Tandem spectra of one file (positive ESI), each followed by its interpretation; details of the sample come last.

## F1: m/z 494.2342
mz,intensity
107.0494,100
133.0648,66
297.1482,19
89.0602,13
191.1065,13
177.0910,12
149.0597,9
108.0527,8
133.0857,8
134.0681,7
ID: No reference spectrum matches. Tentative formulas, best first: C20H36N3O11+ (97% of fragment height). Small ions: 107.0494 C7H7O+, 89.0602 C4H9O2+. Eluted at 2.9 min.

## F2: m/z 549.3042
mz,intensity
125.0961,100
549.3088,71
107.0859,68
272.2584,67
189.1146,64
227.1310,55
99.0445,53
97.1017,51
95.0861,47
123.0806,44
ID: Best ion formula, uncertain: C28H46NaO9+. This ion alone may not settle the call. Eluted at 4.6 min.
Fragment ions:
- m/z 95.0861 C7H11+
- m/z 97.1017 C7H13+
- m/z 99.0445 C5H7O2+
- m/z 107.0859 C8H11+
- m/z 549.3088 precursor

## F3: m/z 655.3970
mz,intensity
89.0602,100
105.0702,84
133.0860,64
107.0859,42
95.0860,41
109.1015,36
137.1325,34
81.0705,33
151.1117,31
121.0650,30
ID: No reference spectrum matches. Tentative formulas, best first: C35H60O9P+ (100% of fragment height). Small ions: 151.1117 C10H15O+, 137.1325 C10H17+, 133.0860 C6H13O3+, 121.0650 C8H9O+, 109.1015 C8H13+, 107.0859 C8H11+, 105.0702 C8H9+, 95.0860 C7H11+, 89.0602 C4H9O2+, 81.0705 C6H9+. Often a marker: 133.0860 (polyethylene glycol unit), 89.0602 (polyethylene glycol unit); isomers are possible. Eluted at 5.4 min.

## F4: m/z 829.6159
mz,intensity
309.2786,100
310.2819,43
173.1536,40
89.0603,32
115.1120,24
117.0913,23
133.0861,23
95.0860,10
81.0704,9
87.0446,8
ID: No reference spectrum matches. No formula scored well. Small ions: 133.0861 C6H13O3+, 117.0913 C6H13O2+, 115.1120 C7H15O+, 95.0860 C7H11+, 89.0603 C4H9O2+, 87.0446 C4H7O2+, 81.0704 C6H9+. Often a marker: 133.0861 (polyethylene glycol unit), 89.0603 (polyethylene glycol unit); isomers are possible. Eluted at 5.9 min.

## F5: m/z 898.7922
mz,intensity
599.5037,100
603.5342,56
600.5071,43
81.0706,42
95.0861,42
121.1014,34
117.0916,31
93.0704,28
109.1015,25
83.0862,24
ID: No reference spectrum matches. No formula scored well. Small ions: 121.1014 C9H13+, 117.0916 C6H13O2+, 109.1015 C8H13+, 95.0861 C7H11+, 93.0704 C7H9+, 83.0862 C6H11+, 81.0706 C6H9+. Eluted at 6.6 min.

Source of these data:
Listed for the study as a whole: Homo sapiens, environmental samples
Mass spectrometer: Orbitrap (Q-Exactive)
Study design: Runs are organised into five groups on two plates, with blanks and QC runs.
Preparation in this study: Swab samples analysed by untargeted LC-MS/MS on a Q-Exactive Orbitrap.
This injection: material: swab
